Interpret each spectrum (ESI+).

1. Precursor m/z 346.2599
> 50 %	60.045
15–50 %	346.259 [precursor]
4–15 %	81.070 [C6H9+] 95.086 [C7H11+] 99.044 [C5H7O2+] 99.081 [C6H11O+] 107.086 [C8H11+] 109.101 [C8H13+] 123.081 [C8H11O+] 125.096 [C8H13O+] 139.112 [C9H15O+] 142.123 155.107 [C9H15O2+ (C9H21NO3 lost)] 160.133 [C8H18NO2+ (C10H18O3 lost)] 173.118 [C9H17O3+ (C9H19NO2 lost)] 196.133 211.133 225.112 275.200 [C18H27O2+ (H9NO3 lost)] 293.174 293.211 [C18H29O3+ (2 H2O + NH3 lost)] 311.185
Assignment: Ion formula probably C18H36NO5+. A better scan would help confirm this. (p = 0.77). Retention 150 s.

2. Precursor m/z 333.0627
> 50 %	149.060 [C9H9O2+ (C3H5N4NaO2S lost)] 333.063 [precursor]
15–50 %	125.096 [C8H13O+]
4–15 %	81.070 [C6H9+] 85.065 [C5H9O+] 95.049 [C6H7O+] 95.086 [C7H11+] 97.065 [C6H9O+] 99.044 [C5H7O2+] 105.034 [C7H5O+] 107.086 [C8H11+] 109.065 [C7H9O+] 111.044 [C6H7O2+] 111.080 [C7H11O+] 123.081 [C8H11O+] 137.060 [C8H9O2+ (C4H5N4NaO2S lost)] 150.064 167.071 [C9H11O3+ (C3H3N4NaOS lost)] 189.112 225.148 254.090 [C12H13N3NaO2+ (HNO2S lost)] 299.148
Assignment: Tentatively Sulfadimethoxine, COc1cc(NS(=O)(=O)c2ccc(N)cc2)nc(OC)n1 (C12H14N4O4S, [M+Na]+). Class: Benzene and substituted derivatives. Another ion of the same compound would help confirm this. (p = 0.52). Retention 151 s.

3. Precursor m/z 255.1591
> 50 %	169.086 [C9H13O3+ (C5H10O lost)]
15–50 %	141.091 [C8H13O2+ (C6H10O2 lost)] 209.154 [C13H21O2+ (CH2O2 lost)]
4–15 %	69.034 [C4H5O+ (C10H18O3 lost)] 71.049 [C4H7O+ (C10H16O3 lost)] 81.070 [C6H9+ (C8H14O4 lost)] 86.060 95.086 [C7H11+ (C7H12O4 lost)] 107.086 [C8H11+ (C6H12O4 lost)] 123.081 [C8H11O+ (C6H12O3 lost)] 130.050 149.060 151.076 [C9H11O2+ (C5H12O2 lost)] 170.089 192.138 220.133 255.159 [precursor]
≤ 4 %	109.065 135.081 151.112 191.143 237.149
Assignment: Likely formula C14H22O4 ([M+H]+, ion C14H23O4+). (p = 0.89). Retention 151 s.

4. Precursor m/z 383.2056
> 50 %	290.211 383.206 [precursor]
15–50 %	99.044 [C5H7O2+] 102.091 109.065 [C7H9O+] 135.081 [C9H11O+] 215.128 [C11H19O4+ (C9H12O3 lost)] 267.121
4–15 %	71.050 [C4H7O+] 81.070 [C6H9+] 95.049 [C6H7O+] 95.086 [C7H11+] 107.086 [C8H11+] 123.042 123.081 [C8H11O+] 125.096 [C8H13O+] 127.075 [C7H11O2+] 127.112 [C8H15O+] 165.091 [C10H13O2+] 183.101 [C10H15O3+] 291.216 365.195 [C20H29O6+ (H2O lost)]
Assignment: Ion formula probably C20H31O7+. Another ion of the same compound would help confirm this. (p = 0.51). Retention 152 s.

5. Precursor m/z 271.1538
> 50 %	109.101 [C8H13+ (C6H10O5 lost)] 133.101 [C10H13+ (C4H10O5 lost)] 151.112 [C10H15O+ (C4H8O4 lost)]
15–50 %	67.055 [C5H7+] 81.070 [C6H9+ (C8H14O5 lost)] 91.054 [C7H7+ (C7H16O5 lost)] 93.070 [C7H9+ (C7H14O5 lost)] 105.070 [C8H9+ (C6H14O5 lost)] 107.086 [C8H11+ (C6H12O5 lost)] 237.149 253.143 [C14H21O4+ (H2O lost)] 271.154 [precursor]
4–15 %	57.034 [C3H5O+] 109.065 [C7H9O+ (C7H14O4 lost)] 123.117 [C9H15+ (C5H8O5 lost)] 127.075 [C7H11O2+ (C7H12O3 lost)] 134.105 139.075 [C8H11O2+ (C6H12O3 lost)] 151.076 [C9H11O2+ (C5H12O3 lost)] 169.123 [C10H17O2+ (C4H6O3 lost)] 215.128 [C11H19O4+ (C3H4O lost)] 219.138
Assignment: Ion formula probably C14H23O5+. A better scan would help confirm this. (p = 0.70). Retention 152 s.

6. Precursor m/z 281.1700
> 50 %	281.173 [precursor]
15–50 %	57.070 [C4H9+] 71.050 [C4H7O+] 81.070 [C6H9+] 95.086 [C7H11+ (C4H14N2O6 lost)] 99.044 [C5H7O2+ (C6H18N2O4 lost)] 107.049 [C7H7O+ (C4H18N2O5 lost)] 107.086 [C8H11+ (C3H14N2O6 lost)] 109.065 [C7H9O+ (C4H16N2O5 lost)] 123.081 [C8H11O+ (C3H14N2O5 lost)] 127.112 [C8H15O+ (C3H10N2O5 lost)] 133.065 [C9H9O+ (C2H16N2O5 lost)] 135.080 [C9H11O+ (C2H14N2O5 lost)] 147.080 [C10H11O+ (CH14N2O5 lost)] 155.011 166.060 175.112 181.086 [C10H13O3+ (CH12N2O3 lost)] 245.154 259.085 263.128 263.164
Assignment: Ion formula probably C11H25N2O6+. Another ion of the same compound would help confirm this. (p = 0.60). Retention 152 s.

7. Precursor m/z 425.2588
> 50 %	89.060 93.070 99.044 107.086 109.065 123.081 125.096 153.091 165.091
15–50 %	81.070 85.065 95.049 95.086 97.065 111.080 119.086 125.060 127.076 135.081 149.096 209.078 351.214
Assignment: Low-mass fragments fit 119.086 C9H11+, 107.086 C8H11+, 95.086 C7H11+, 93.070 C7H9+, 89.060 C4H9O2+, 81.070 C6H9+. Possible markers: 89.060 (polyethylene glycol unit). No confident formula. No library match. Retention 152 s.

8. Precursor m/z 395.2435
> 50 %	125.096 [C8H13O+] 149.060 [C9H9O2+] 395.244 [precursor]
15–50 %	71.050 [C4H7O+] 81.070 [C6H9+] 85.065 [C5H9O+] 93.070 [C7H9+] 95.086 [C7H11+] 99.044 [C5H7O2+] 107.086 [C8H11+] 109.065 [C7H9O+] 109.101 [C8H13+] 119.086 [C9H11+] 121.101 [C9H13+] 123.081 [C8H11O+] 127.075 [C7H11O2+] 127.112 [C8H15O+] 133.101 [C10H13+] 135.081 [C9H11O+] 149.096 [C10H13O+] 153.091 [C9H13O2+] 155.107 [C9H15O2+]
Assignment: Ion formula probably C22H35O6+. (p = 0.67). Retention 153 s.
Possible structures for C22H34O6 [M+H]+ (probability): CC1(C)OC2(CCC(C)(C3CCC(C4(C)CCC(=O)O4)O3)O2)C2(C)CCC1O2 (23%) | other (77%)

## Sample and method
Species: Homo sapiens
Acquired on: Q Exactive
Method: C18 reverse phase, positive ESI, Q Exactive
Time: day 3
Extract: ethanol-water (9:1)
Material: arm skin swab
